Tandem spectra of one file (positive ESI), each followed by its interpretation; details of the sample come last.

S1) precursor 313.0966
80.9485:125
81.0453:1171 [C4H5N2+]
122.0715:3716 [C6H8N3+]
123.0793:570
137.0821:292 [C6H9N4+]
150.0665:157 [C7H8N3O+]
163.0980:198 [C8H11N4+]
164.0376:187 [C5H10NO3S+]
165.1136:112
174.1027:257 [C10H12N3+]
191.1292:367 [C10H15N4+]
204.1133:218 [C11H14N3O+]
221.1397:114
249.1348:269 [C12H17N4O2+]
268.0747:440 [C11H14N3O3S+]
285.1015:3159 [C11H17N4O3S+]
313.0965:10000 [C12H17N4O4S+ precursor]
Result: Ion formula probably C12H17N4O4S+. Estimated probability 0.51. Observed at 0.8 min.

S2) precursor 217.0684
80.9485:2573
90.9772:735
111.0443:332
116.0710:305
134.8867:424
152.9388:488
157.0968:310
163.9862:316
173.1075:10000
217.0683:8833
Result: Ion formula probably C7H14NaO6+. This spectrum alone may not be enough to confirm it. Observed at 0.8 min.

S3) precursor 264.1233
80.9486:227
134.0816:176
144.0656:5534 [C6H10NO3+]
150.0553:290 [C8H8NO2+]
164.9206:1572
190.0534:221
190.0712:817
200.1072:427 [C13H14NO+]
202.1232:192
204.1029:204
218.0833:216
218.1180:516 [C13H16NO2+]
220.1341:297 [C13H18NO2+]
222.9195:182
228.1021:264 [C14H14NO2+]
240.9091:267
246.1134:1026 [C14H16NO3+]
246.1496:212
264.1236:10000 [C14H18NO4+ precursor]
Result: C14H18NO4+; most likely C14H17NO4 as [M+H]+. No structure assigned. Estimated probability 0.72. Observed at 0.8 min.
Candidates for C14H17NO4 [M+H]+, with the chance of each: 2-morpholin-4-yl-4-oxo-4-phenylbutanoic acid, O=C(CC(C(=O)O)N1CCOCC1)c1ccccc1, p=30% | other, p=70%

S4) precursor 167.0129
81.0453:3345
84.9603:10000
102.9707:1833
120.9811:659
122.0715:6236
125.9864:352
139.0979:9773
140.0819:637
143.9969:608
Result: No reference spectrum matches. No confident formula. Observed at 0.8 min.

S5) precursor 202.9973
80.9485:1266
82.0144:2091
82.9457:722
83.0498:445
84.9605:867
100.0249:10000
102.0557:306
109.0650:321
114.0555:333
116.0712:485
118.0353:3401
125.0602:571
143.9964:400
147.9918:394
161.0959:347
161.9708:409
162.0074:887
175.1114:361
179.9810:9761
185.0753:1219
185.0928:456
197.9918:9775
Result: Likely magnesium adduct ion: MgC4H7N2O4S+. Estimated probability 0.50. Observed at 0.8 min.

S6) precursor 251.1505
81.0454:1204 [C4H5N2+]
102.0918:445 [C5H12NO+]
122.0716:2671 [C6H8N3+]
123.0794:1252
124.0872:1462 [C6H10N3+]
148.0870:449 [C8H10N3+]
165.1138:215 [C8H13N4+]
172.9426:187
178.1337:176
191.0927:734 [C9H11N4O+]
195.9587:156
206.1291:370 [C11H16N3O+]
207.1251:227
223.1555:4834 [C11H19N4O+]
251.1504:10000 [C12H19N4O2+ precursor]
Result: C12H19N4O2+; most likely C12H18N4O2 as [M+H]+. No structure assigned. Class: Diazines. Estimated probability 0.72. Observed at 0.8 min.
Candidates for C12H18N4O2 [M+H]+, with the chance of each: CC(=CCCO)N(C=O)Cc1cnc(C)nc1N, p=19% | CCC(=O)C(C)N(C=O)Cc1cnc(C)nc1N (in silico), p=9% | other, p=72%

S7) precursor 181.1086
81.0453:1263 [C4H5N2+]
110.0717:100 [C5H8N3+]
122.0715:2419 [C6H8N3+]
123.0805:95
139.0979:1560 [C6H11N4+]
140.0818:211 [C6H10N3O+]
163.0979:194 [C8H11N4+]
164.0822:211 [C8H10N3O+]
181.1085:10000 [C8H13N4O+ precursor]
Result: [M+H]+ of C8H12N4O; best candidate, uncertain: N-[(4-amino-2-methylpyrimidin-5-yl)methyl]acetamide, CC(=O)NCc1cnc(C)nc1N. Class: Diazines. Estimated probability 0.67. Observed at 0.8 min.
Candidates for C8H12N4O [M+H]+, with the chance of each: N-[(4-amino-2-methylpyrimidin-5-yl)methyl]acetamide, CC(=O)NCc1cnc(C)nc1N, p=67% | other, p=33%

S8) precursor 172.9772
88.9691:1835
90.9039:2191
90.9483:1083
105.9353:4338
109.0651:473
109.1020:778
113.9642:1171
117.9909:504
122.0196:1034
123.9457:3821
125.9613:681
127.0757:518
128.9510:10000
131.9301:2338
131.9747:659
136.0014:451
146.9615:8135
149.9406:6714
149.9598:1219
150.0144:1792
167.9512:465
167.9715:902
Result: Likely inorganic or metal-containing ion. Estimated probability 0.80. Observed at 0.9 min.

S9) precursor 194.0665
85.0300:1903
97.0289:678 [C5H5O2+]
99.0446:2786 [C5H7O2+]
101.0240:371
113.0600:481
115.0395:333
127.0392:2805
129.0546:842
135.0445:419
141.0546:504
145.0495:869
152.0197:332
159.0652:1331
166.0863:1537
166.1175:1328
170.0301:1012
170.9732:387
171.0142:778
176.0559:10000 [C6H10NO5+]
177.0218:336
194.0658:7618 [C6H12NO6+ precursor]
Result: Ion formula probably C6H12NO6+. Estimated probability 0.90. Observed at 0.9 min.

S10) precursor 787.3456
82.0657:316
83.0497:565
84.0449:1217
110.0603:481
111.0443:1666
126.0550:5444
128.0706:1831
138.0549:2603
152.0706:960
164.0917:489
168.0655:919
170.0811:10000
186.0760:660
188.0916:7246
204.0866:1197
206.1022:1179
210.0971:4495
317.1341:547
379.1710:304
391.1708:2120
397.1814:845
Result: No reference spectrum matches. No confident formula. Fragments with one fitting formula: 170.0811 C8H12NO3+, 168.0655 C8H10NO3+, 152.0706 C8H10NO2+, 138.0549 C7H8NO2+, 128.0706 C6H10NO2+, 126.0550 C6H8NO2+, 111.0443 C6H7O2+. Observed at 0.9 min.

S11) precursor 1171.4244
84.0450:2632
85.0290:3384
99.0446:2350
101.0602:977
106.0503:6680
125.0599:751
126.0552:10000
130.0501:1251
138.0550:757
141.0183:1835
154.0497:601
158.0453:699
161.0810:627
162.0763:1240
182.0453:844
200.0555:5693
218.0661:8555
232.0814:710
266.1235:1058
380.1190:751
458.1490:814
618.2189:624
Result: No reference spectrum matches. No confident formula. Fragments with one fitting formula: 162.0763 C6H12NO4+, 161.0810 C7H13O4+, 154.0497 C7H8NO3+, 141.0183 C6H5O4+, 138.0550 C7H8NO2+, 130.0501 C5H8NO3+, 126.0552 C6H8NO2+, 125.0599 C7H9O2+, 106.0503 C3H8NO3+. Observed at 0.9 min.

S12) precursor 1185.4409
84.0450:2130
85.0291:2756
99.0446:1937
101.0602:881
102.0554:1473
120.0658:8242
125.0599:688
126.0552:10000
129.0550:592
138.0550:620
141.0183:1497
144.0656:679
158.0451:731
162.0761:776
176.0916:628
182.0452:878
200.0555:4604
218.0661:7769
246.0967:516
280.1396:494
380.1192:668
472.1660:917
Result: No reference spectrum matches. No confident formula. Fragments with one fitting formula: 162.0761 C6H12NO4+, 158.0451 C6H8NO4+, 144.0656 C6H10NO3+, 141.0183 C6H5O4+, 138.0550 C7H8NO2+, 129.0550 C6H9O3+, 126.0552 C6H8NO2+, 125.0599 C7H9O2+, 120.0658 C4H10NO3+, 102.0554 C4H8NO2+. Observed at 1.0 min.

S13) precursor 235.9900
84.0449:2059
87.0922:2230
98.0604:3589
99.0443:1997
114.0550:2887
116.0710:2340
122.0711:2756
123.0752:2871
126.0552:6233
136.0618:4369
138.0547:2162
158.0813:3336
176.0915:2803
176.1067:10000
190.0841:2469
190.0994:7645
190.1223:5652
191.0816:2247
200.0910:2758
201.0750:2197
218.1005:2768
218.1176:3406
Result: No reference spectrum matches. No confident formula. Observed at 1.0 min.

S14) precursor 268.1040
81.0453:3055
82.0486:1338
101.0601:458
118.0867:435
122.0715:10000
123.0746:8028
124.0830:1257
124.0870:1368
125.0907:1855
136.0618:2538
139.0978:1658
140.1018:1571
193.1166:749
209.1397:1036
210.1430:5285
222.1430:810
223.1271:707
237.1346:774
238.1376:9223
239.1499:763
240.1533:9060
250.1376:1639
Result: C10H14N5O4+; most likely C10H13N5O4 as [M+H]+. No structure assigned. Observed at 1.0 min.

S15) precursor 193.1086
81.0453:1793 [C4H5N2+]
84.0575:340
97.0289:82
110.0716:109 [C5H8N3+]
122.0715:2529 [C6H8N3+]
137.0822:345 [C6H9N4+]
139.0979:378 [C6H11N4+]
140.0819:179 [C6H10N3O+]
146.0602:99
147.0473:508
161.0267:79
165.1135:163 [C8H13N4+]
175.0983:193 [C9H11N4+]
176.0819:176 [C9H10N3O+]
193.1086:10000 [C9H13N4O+ precursor]
Result: C9H13N4O+; most likely C9H12N4O as [M+H]+. No structure assigned. Estimated probability 0.82. Observed at 1.0 min.
Candidates for C9H12N4O [M+H]+, with the chance of each: C=CC(=O)NCc1cnc(C)nc1N (in silico), p=17% | other, p=83%

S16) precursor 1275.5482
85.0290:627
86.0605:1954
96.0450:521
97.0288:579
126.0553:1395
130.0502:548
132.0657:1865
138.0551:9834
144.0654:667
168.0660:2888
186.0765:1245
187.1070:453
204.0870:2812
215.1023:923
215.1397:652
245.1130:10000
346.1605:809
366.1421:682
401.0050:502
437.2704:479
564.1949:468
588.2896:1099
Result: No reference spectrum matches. No confident formula. Fragments with one fitting formula: 168.0660 C8H10NO3+, 144.0654 C6H10NO3+, 138.0551 C7H8NO2+, 132.0657 C5H10NO3+, 130.0502 C5H8NO3+, 126.0553 C6H8NO2+, 97.0288 C5H5O2+, 86.0605 C4H8NO+. Observed at 1.0 min.

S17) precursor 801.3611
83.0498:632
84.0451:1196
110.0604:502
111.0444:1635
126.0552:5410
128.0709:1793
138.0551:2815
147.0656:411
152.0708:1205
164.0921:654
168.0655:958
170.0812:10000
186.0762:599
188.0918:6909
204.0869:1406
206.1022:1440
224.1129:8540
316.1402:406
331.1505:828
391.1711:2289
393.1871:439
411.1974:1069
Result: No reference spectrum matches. No confident formula. Fragments with one fitting formula: 170.0812 C8H12NO3+, 168.0655 C8H10NO3+, 164.0921 C6H14NO4+, 152.0708 C8H10NO2+, 138.0551 C7H8NO2+, 128.0709 C6H10NO2+, 126.0552 C6H8NO2+, 111.0444 C6H7O2+, 110.0604 C6H8NO+. Observed at 1.0 min.

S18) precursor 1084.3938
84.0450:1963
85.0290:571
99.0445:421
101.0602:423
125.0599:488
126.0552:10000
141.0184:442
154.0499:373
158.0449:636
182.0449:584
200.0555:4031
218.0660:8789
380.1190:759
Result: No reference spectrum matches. No confident formula. Fragments with one fitting formula: 158.0449 C6H8NO4+, 126.0552 C6H8NO2+. Observed at 1.1 min.

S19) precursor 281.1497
81.0453:283 [C4H5N2+]
122.0716:1208
123.0794:418
139.0978:270
165.1137:606
175.1230:522 [C11H15N2+]
189.1390:210 [C12H17N2+]
191.1545:574 [C12H19N2+]
205.1341:215 [C12H17N2O+]
217.0984:372
217.1335:802 [C13H17N2O+]
219.1106:212
219.1490:630 [C13H19N2O+]
232.1208:928 [C13H16N2O2+•]
233.1287:446 [C13H17N2O2+]
235.1180:330
235.1445:331 [C13H19N2O2+]
245.0923:342
245.1286:854 [C14H17N2O2+]
263.1035:1108
263.1392:2559 [C14H19N2O3+]
281.1509:10000 [C14H21N2O4+ precursor]
Result: Ion formula probably C14H21N2O4+. This spectrum alone may not be enough to confirm it. Estimated probability 0.74. Observed at 1.1 min.

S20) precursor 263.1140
81.0455:407 [C4H5N2+]
122.0717:861 [C6H8N3+]
123.0792:262
147.0797:206 [C10H11O+]
148.0871:363 [C8H10N3+]
152.0818:199 [C7H10N3O+]
164.0819:743 [C8H10N3O+]
172.0871:435 [C10H10N3+]
173.1073:192 [C11H13N2+]
177.0659:837 [C9H9N2O2+]
189.1138:1609 [C10H13N4+]
190.0977:2168 [C10H12N3O+]
200.0816:534 [C11H10N3O+]
201.1026:212
217.1092:3267 [C11H13N4O+]
218.0930:1123 [C11H12N3O2+]
227.0814:314
235.1194:2886 [C11H15N4O2+]
245.1046:3652
245.1287:222
246.1120:273
263.1125:10000 [C12H15N4O3+ precursor]
Result: The ion is C12H15N4O3+. Estimated probability 1.00. Observed at 1.1 min.

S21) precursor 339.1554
203.0823:257 [C11H11N2O2+]
217.1338:1132 [C13H17N2O+]
231.1136:276 [C13H15N2O2+]
233.1284:537 [C13H17N2O2+]
245.1284:1187 [C14H17N2O2+]
249.1593:275 [C14H21N2O2+]
257.1286:341 [C15H17N2O2+]
259.1078:388 [C14H15N2O3+]
263.1393:843 [C14H19N2O3+]
275.1027:464 [C14H15N2O4+]
275.1390:989 [C15H19N2O3+]
277.1187:322 [C14H17N2O4+]
277.1549:851 [C15H21N2O3+]
290.1258:350 [C15H18N2O4+•]
291.1335:398 [C15H19N2O4+]
293.1133:355 [C14H17N2O5+]
293.1497:624 [C15H21N2O4+]
303.0972:919
303.1339:1366 [C16H19N2O4+]
321.1077:2566
321.1448:2771 [C16H21N2O5+]
339.1558:10000 [C16H23N2O6+ precursor]
Result: C16H23N2O6+; most likely C16H22N2O6 as [M+H]+. No structure assigned. Estimated probability 0.79. Observed at 1.1 min.

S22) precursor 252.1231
81.0453:312
83.0499:264 [C5H7O+]
99.0447:149 [C5H7O2+]
104.1074:201 [C5H14NO+]
111.0444:669 [C6H7O2+]
114.0553:166 [C5H8NO2+]
119.0609:154
122.0715:531
123.0734:239
124.0758:1394 [C7H10NO+]
124.0859:211
125.0908:223
152.0709:159 [C8H10NO2+]
192.1022:221 [C11H14NO2+]
192.1383:181
193.1103:208 [C11H15NO2+•]
206.0808:159 [C11H12NO3+]
206.1171:378 [C12H16NO2+]
224.1588:1375
234.0755:416
234.1125:1167 [C13H16NO3+]
252.1232:10000 [C13H18NO4+ precursor]
Result: C13H18NO4+; most likely C13H17NO4 as [M+H]+. No structure assigned. Estimated probability 0.72. Observed at 1.1 min.

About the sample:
Species named by the depositors: Bacillariophyta
Mass spectrometer: Q Exactive
Preparation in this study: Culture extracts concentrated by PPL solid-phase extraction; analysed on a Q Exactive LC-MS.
Extract: PPL solid-phase extraction
Study: Non-targeted metabolomics of diatom culture extracts
Tags: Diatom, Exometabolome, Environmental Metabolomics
